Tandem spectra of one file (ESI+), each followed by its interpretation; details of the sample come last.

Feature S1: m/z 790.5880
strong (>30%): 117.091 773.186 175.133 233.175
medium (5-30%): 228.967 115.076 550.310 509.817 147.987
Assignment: Tentative composition C39H84NO14+. Likely class: Organooxygen compounds. The spectrum may be mixed. RT = 198 s Collision energy 23.
Annotated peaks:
  233.175: C12H25O4+
  175.133: C9H19O3+
  117.091: C6H13O2+
  115.076: C6H11O2+

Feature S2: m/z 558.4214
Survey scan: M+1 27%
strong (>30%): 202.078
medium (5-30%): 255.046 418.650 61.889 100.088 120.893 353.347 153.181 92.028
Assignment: Tentative composition C27H60NO10+. A better scan would help confirm this. RT = 203 s Collision energy 23.

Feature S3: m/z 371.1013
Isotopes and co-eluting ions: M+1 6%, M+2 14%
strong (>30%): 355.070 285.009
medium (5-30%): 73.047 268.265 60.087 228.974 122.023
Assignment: Reads as siloxane background ion. RT = 207 s Collision energy 23.

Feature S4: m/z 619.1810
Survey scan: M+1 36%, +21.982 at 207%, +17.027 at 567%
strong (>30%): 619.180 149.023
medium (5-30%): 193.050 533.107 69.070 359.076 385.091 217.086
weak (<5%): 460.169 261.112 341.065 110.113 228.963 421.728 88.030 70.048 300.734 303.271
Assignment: Ranked ion formulas (unconfirmed): C33H31O12+, score 0.76. If right, neutral C33H30O12, [M+H]+. If C33H31O12+: peaks explained: 533.107 C28H21O11+, 385.091 C20H17O8+, 359.076 C18H15O8+, 341.065 C18H13O7+, 261.112 C15H17O4+, 217.086 C13H13O3+, 193.050 C10H9O4+, 149.023 C8H5O3+, 69.070 C5H9+. RT = 201 s Collision energy 23.

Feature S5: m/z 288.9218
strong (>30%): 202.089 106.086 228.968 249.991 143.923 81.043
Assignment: Reads as inorganic or metal-containing ion. A better scan would help confirm this. The spectrum may be mixed. RT = 210 s Collision energy 23.

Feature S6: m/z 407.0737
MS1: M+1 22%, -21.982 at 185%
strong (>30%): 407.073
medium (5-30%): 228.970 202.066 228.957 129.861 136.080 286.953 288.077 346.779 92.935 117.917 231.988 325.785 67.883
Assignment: Reads as inorganic or metal-containing ion. RT = 210 s Collision energy 23.

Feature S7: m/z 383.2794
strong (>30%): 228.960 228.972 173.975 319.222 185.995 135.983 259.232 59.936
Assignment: Tentative composition C22H39O5+. A better scan would help confirm this. The spectrum may be mixed. RT = 209 s Collision energy 23.

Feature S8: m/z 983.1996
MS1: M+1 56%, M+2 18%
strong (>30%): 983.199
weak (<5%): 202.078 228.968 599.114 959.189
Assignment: Likely O=C1OCCOC(=O)c2ccc(cc2)C(=O)OCCOC(=O)c2ccc(cc2)C(=O)OCCOC(=O)c2ccc(cc2)C(=O)OCCOC(=O)c2ccc(cc2)C(=O)OCCOC(=O)c2ccc1cc2 (C50H40O20, [M+Na]+). Another ion of the same compound would help confirm this. RT = 204 s Collision energy 23.
Annotated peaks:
  983.199: precursor
  599.114: C30H24NaO12+
  202.078: C16H10+•

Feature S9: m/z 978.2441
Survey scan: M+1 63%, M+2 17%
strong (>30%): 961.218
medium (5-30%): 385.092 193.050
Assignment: Likely O=C1OCCOC(=O)c2ccc(cc2)C(=O)OCCOC(=O)c2ccc(cc2)C(=O)OCCOC(=O)c2ccc(cc2)C(=O)OCCOC(=O)c2ccc(cc2)C(=O)OCCOC(=O)c2ccc1cc2 (C50H40O20, [M+NH4]+). RT = 204 s Collision energy 23.
Possible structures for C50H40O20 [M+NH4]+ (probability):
  80% O=C1OCCOC(=O)c2ccc(cc2)C(=O)OCCOC(=O)c2ccc(cc2)C(=O)OCCOC(=O)c2ccc(cc2)C(=O)OCCOC(=O)c2ccc(cc2)C(=O)OCCOC(=O)c2ccc1cc2
  20% something else
Annotated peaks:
  961.218: C50H41O20+
  385.092: C20H17O8+
  193.050: C10H9O4+

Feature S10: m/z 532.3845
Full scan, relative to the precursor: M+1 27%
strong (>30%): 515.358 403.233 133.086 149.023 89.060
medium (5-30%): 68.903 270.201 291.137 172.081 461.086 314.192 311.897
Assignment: Tentative composition C28H54NO8+. RT = 198 s Collision energy 23.
Annotated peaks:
  515.358: C28H51O8+
  403.233: C20H35O8+
  149.023: C8H5O3+

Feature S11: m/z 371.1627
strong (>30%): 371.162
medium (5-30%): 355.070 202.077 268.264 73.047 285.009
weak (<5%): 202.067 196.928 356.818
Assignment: Reads as siloxane background ion. The spectrum may be mixed. RT = 201 s Collision energy 23.

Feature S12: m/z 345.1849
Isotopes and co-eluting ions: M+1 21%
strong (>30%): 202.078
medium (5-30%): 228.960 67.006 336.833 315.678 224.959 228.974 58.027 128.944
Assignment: Tentative composition C24H25O2+. A better scan would help confirm this. Much of the strong signal is not assigned to this ion. RT = 202 s Collision energy 23.

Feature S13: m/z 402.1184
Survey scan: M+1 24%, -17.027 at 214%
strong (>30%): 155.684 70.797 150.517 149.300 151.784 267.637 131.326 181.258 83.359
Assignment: Tentative composition C20H20NO8+. Another ion of the same compound would help confirm this. Much of the strong signal is not assigned to this ion. RT = 200 s Collision energy 23.

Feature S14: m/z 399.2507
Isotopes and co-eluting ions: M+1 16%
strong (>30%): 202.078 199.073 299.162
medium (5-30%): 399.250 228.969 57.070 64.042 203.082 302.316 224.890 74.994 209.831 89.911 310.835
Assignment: Likely Tri(butoxyethyl)phosphate, CCCCOCCOP(=O)(OCCOCCCC)OCCOCCCC (C18H39O7P, [M+H]+). RT = 203 s Collision energy 23.

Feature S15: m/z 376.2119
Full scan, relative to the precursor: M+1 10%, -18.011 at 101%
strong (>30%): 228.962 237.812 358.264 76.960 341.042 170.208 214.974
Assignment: Tentative composition C21H30NO5+. Another ion of the same compound would help confirm this. Much of the strong signal is not assigned to this ion. RT = 206 s Collision energy 23.

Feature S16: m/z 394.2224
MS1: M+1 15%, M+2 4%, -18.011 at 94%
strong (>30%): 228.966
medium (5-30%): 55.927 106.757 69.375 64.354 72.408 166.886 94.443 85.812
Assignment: Tentative composition C21H32NO6+. Another ion of the same compound would help confirm this. Much of the strong signal is not assigned to this ion. RT = 200 s Collision energy 23.

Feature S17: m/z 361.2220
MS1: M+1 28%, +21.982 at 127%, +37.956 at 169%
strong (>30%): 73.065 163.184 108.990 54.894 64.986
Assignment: Tentative composition C18H33O7+. Another ion of the same compound would help confirm this. RT = 210 s Collision energy 23.

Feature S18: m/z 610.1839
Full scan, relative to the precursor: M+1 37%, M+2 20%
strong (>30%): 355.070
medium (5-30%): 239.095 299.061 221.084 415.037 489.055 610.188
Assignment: Reads as siloxane background ion. RT = 212 s Collision energy 23.

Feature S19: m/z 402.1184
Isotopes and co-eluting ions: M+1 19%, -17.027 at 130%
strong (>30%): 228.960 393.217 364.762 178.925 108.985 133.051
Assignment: Tentative composition C20H20NO8+. Another ion of the same compound would help confirm this. Much of the strong signal is not assigned to this ion. RT = 211 s Collision energy 23.

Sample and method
Source: Homo sapiens
Instrument: Thermo Orbitrap Exploris 240
Preparation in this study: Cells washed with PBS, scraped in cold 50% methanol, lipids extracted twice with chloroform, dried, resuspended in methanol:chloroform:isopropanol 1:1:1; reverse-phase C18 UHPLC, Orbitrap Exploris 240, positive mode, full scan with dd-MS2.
Sample: strain: HFF-hTERT fibroblasts; treatment: mock infection; time: 72 hours post infection; material: cultured fibroblast cells
Study: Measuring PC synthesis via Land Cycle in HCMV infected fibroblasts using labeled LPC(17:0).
